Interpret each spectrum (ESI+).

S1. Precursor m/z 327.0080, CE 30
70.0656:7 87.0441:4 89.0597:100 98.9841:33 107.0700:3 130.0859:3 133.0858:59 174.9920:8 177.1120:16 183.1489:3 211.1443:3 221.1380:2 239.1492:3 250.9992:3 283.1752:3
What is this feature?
Ion formula C9H19Cl3O4P+; adduct and structure open. This scan alone may not settle the call. The spectrum may be mixed. RT 5.5 min.

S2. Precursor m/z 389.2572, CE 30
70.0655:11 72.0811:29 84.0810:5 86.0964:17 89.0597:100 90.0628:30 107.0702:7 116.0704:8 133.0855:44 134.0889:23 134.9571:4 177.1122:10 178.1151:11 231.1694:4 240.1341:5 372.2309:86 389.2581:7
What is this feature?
Ion formula C16H38NO9+; adduct and structure open. Class: Organooxygen compounds. The selected precursor is its M+1 isotope peak. (p = 0.97). RT 5.6 min.

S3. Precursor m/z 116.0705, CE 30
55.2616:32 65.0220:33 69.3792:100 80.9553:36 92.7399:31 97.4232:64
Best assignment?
Tentative composition C5H10NO2+. This scan alone may not settle the call. Some main peaks are unassigned, so the spectrum may be mixed. RT 5.6 min.

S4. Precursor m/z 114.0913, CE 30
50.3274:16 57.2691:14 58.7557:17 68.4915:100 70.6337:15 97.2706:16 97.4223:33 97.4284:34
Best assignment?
Tentative composition C6H12NO+. This scan alone may not settle the call. Some main peaks are unassigned, so the spectrum may be mixed. RT 5.6 min.

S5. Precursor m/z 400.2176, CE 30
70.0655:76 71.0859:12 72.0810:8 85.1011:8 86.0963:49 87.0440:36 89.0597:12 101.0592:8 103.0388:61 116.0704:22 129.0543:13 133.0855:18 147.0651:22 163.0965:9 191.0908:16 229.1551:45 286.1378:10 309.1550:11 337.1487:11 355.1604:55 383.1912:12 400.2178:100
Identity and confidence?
Tentative composition C16H34NO10+. This scan alone may not settle the call. (p = 0.73). RT 5.6 min.
Annotated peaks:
- 400.2178 = precursor
- 383.1912 = C16H31O10+ (loss of NH3)
- 355.1604 = C14H27O10+ (loss of C2H7N)
- 337.1487 = C14H25O9+ (loss of C2H9NO)
- 309.1550 = C13H25O8+ (loss of C3H9NO2)
- 191.0908 = C8H15O5+
- 163.0965 = C7H15O4+
- 147.0651 = C6H11O4+
- 129.0543 = C6H9O3+
- 103.0388 = C4H7O3+
- 101.0592 = C5H9O2+
- 89.0597 = C4H9O2+
- 87.0440 = C4H7O2+
- 85.1011 = C6H13+
- 71.0859 = C5H11+

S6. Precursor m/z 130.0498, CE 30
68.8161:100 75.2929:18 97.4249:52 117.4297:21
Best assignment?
Tentative composition C5H8NO3+. This scan alone may not settle the call. Some main peaks are unassigned, so the spectrum may be mixed. The spectrum may be mixed. RT 5.6 min.

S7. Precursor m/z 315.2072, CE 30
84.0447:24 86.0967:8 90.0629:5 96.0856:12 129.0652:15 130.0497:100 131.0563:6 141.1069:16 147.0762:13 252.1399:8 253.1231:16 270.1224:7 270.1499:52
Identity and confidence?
Mass differences fit C2H7N to 270.1499. By mass alone: 129.0652 C5H9N2O2+, 86.0967 C5H12N+, 84.0447 C4H6NO+. Often a marker: 84.0447 (glutamate or glutamine fragment); isomers are possible. RT 5.6 min.

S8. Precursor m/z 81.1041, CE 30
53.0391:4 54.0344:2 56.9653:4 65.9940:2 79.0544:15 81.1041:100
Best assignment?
Unknown. RT 5.6 min.

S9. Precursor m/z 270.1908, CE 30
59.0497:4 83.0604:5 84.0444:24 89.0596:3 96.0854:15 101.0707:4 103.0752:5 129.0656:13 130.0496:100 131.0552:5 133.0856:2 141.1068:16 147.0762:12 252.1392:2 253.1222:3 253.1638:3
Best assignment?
Tentative composition C11H28NO6+. (p = 0.83) The spectrum may be mixed. RT 5.6 min.
Annotated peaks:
- 103.0752 = C5H11O2+
- 59.0497 = C3H7O+

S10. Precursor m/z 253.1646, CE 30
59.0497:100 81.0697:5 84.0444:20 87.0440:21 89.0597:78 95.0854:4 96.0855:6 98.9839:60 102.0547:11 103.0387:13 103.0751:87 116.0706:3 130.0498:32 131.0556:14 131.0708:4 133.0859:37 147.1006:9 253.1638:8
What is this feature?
[M+H]+ of C11H24O6; best candidate, uncertain: 2,5,8,11,14-Pentaoxahexadecan-16-ol, COCCOCCOCCOCCOCCO. Class: Organooxygen compounds. (p = 0.53). RT 5.6 min.
Chance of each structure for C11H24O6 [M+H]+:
- 0.53 2,5,8,11,14-Pentaoxahexadecan-16-ol, COCCOCCOCCOCCOCCO
- 0.47 other
Annotated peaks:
- 253.1638 = precursor
- 147.1006 = C7H15O3+
- 103.0751 = C5H11O2+
- 103.0387 = C4H7O3+
- 95.0854 = C7H11+
- 89.0597 = C4H9O2+
- 87.0440 = C4H7O2+
- 81.0697 = C6H9+
- 59.0497 = C3H7O+

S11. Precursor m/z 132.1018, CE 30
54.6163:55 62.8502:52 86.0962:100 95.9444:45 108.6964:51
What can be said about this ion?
Ion formula C6H14NO2+; adduct and structure open. This scan alone may not settle the call. Some main peaks are unassigned, so the spectrum may be mixed. RT 5.6 min.

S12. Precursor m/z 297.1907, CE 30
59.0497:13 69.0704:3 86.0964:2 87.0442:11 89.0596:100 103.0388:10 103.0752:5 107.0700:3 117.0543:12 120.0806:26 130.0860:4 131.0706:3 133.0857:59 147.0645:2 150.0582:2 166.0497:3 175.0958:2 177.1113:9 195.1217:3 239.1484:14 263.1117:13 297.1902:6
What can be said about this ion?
Tentative formulas, best first: C13H29O7+, score 0.73. Top candidate: [M+H]+ of C13H28O7. Assuming C13H29O7+: fragment formulas: 239.1484 C10H23O6+, 177.1113 C8H17O4+, 117.0543 C5H9O3+, 103.0752 C5H11O2+, 103.0388 C4H7O3+, 89.0596 C4H9O2+, 87.0442 C4H7O2+, 59.0497 C3H7O+. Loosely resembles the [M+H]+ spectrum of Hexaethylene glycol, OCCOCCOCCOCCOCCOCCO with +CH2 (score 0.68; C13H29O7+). RT 5.6 min.

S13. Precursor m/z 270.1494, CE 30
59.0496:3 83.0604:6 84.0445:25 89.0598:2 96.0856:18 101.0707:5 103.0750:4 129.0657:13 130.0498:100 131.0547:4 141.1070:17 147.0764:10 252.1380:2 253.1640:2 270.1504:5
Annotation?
Mass differences fit C5H7NO3 to 141.1070. By mass alone: 84.0445 C4H6NO+, 83.0604 C4H7N2+. Often a marker: 84.0445 (glutamate or glutamine fragment); isomers are possible. RT 5.6 min.

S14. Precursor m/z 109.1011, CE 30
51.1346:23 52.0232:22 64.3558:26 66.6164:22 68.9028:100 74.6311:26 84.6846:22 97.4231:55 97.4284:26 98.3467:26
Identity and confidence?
Tentative composition C8H13+. Possibly formed in the source. Some main peaks are unassigned, so the spectrum may be mixed. RT 5.6 min.

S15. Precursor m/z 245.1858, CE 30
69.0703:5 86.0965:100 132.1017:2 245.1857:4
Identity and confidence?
Tentatively H-Leu-Ile-OH, CCC(C)C(NC(=O)C(N)CC(C)C)C(=O)O or a related isomer (C12H24N2O3, [M+H]+). Class: Carboxylic acids and derivatives. (p = 0.52). RT 5.6 min.
Chance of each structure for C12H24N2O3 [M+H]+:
- 0.06 Isoleucylisoleucine, CCC(C)C(N)C(=O)NC(C(=O)O)C(C)CC
- 0.05 Leucylleucine, CC(C)CC(N)C(=O)NC(CC(C)C)C(=O)O
- 0.05 H-Leu-Ile-OH, CCC(C)C(NC(=O)C(N)CC(C)C)C(=O)O
- 0.04 H-Ile-Leu-OH, CCC(C)C(N)C(=O)NC(CC(C)C)C(=O)O
- 0.80 other
Annotated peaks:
- 245.1857 = precursor
- 86.0965 = C5H12N+
- 69.0703 = C5H9+

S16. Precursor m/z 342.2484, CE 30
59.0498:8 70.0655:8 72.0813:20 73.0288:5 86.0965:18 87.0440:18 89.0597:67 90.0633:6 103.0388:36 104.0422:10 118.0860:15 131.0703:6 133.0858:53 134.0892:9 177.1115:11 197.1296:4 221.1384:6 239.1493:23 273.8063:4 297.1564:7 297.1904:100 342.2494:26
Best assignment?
Mass differences fit C2H7N to 297.1904. By mass alone: 131.0703 C6H11O3+, 118.0860 C5H12NO2+, 103.0388 C4H7O3+, 89.0597 C4H9O2+, 87.0440 C4H7O2+, 86.0965 C5H12N+, 73.0288 C3H5O2+, 72.0813 C4H10N+, 70.0655 C4H8N+, 59.0498 C3H7O+. Often a marker: 89.0597 (polyethylene glycol unit), 86.0965 (leucine or isoleucine immonium); isomers are possible. RT 5.6 min.

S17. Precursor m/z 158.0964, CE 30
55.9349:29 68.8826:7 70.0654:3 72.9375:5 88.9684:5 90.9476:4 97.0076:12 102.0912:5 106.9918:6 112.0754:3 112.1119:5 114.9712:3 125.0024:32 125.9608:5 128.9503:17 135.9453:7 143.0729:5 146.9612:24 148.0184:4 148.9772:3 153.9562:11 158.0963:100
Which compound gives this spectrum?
Tentative composition C11H12N+. Possibly formed in the source. Some main peaks are unassigned, so the spectrum may be mixed. RT 5.7 min.

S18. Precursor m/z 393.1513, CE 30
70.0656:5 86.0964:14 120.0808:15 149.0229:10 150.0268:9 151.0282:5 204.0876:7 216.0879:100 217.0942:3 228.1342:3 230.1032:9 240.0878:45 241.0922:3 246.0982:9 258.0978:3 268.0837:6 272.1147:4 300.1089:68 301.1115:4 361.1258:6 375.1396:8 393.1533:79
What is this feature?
[M+H]+ of C16H20N6O6; best candidate, uncertain: COC(=O)NC(C(=O)OC)C(O)Cc1c(C)nc2n(C)c3nc[nH]c3c(=O)n12. Class: Carboxylic acids and derivatives. (p = 0.64). RT 5.7 min.
Chance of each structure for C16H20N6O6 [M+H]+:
- 0.64 COC(=O)NC(C(=O)OC)C(O)Cc1c(C)nc2n(C)c3nc[nH]c3c(=O)n12
- 0.03 COC(=O)NC(CC(O)c1c(C)nc2n(C)c3nc[nH]c3c(=O)n12)C(=O)OC (in silico)
- 0.33 other
Annotated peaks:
- 393.1533 = precursor
- 375.1396 = C16H19N6O5+ (loss of H2O)
- 361.1258 = C15H17N6O5+ (loss of CH4O)
- 300.1089 = C14H14N5O3+ (loss of C2H7NO3)
- 246.0982 = C11H12N5O2+
- 240.0878 = C12H10N5O+
- 230.1032 = C11H12N5O+
- 216.0879 = C10H10N5O+
- 204.0876 = C9H10N5O+
- 149.0229 = C8H5O3+
- 120.0808 = C8H10N+
- 86.0964 = C5H12N+
- 70.0656 = C4H8N+

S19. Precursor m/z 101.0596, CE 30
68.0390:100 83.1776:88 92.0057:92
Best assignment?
Ion formula C5H9O2+; adduct and structure open. Possibly formed in the source. Some main peaks are unassigned, so the spectrum may be mixed. The spectrum may be mixed. RT 5.7 min.

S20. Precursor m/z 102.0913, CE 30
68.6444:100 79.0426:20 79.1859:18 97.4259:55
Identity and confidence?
Tentative composition C5H12NO+. Another ion of the same compound would help confirm this. Some main peaks are unassigned, so the spectrum may be mixed. The spectrum may be mixed. RT 5.7 min.

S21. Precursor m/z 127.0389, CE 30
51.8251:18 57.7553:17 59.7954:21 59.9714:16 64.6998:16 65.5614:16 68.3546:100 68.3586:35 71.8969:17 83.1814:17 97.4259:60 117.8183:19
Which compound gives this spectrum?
Tentative composition C6H7O3+. Another ion of the same compound would help confirm this. Some main peaks are unassigned, so the spectrum may be mixed. RT 5.7 min.

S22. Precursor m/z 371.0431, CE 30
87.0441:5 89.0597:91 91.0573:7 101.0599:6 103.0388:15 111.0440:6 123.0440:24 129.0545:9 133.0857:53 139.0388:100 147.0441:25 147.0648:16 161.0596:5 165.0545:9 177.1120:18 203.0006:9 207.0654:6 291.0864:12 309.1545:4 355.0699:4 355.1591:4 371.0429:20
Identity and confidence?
Tentatively Catechin 5-sulfate, O=S(=O)(O)Oc1cc(O)cc2c1CC(O)C(c1ccc(O)c(O)c1)O2 or a related isomer (C15H14O9S, [M+H]+). Class: Flavonoids. (p = 0.50) The spectrum may be mixed. RT 5.7 min.
Annotated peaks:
- 371.0429 = precursor
- 291.0864 = C15H15O6+ (loss of SO3)
- 207.0654 = C11H11O4+
- 203.0006 = C7H7O5S+
- 165.0545 = C9H9O3+
- 161.0596 = C10H9O2+
- 147.0441 = C9H7O2+
- 139.0388 = C7H7O3+
- 129.0545 = C6H9O3+
- 123.0440 = C7H7O2+
- 111.0440 = C6H7O2+
- 103.0388 = C4H7O3+
- 101.0599 = C5H9O2+
- 89.0597 = C4H9O2+
- 87.0441 = C4H7O2+

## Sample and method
Instrument: Thermo Scientific Q Exactive Plus
MassIVE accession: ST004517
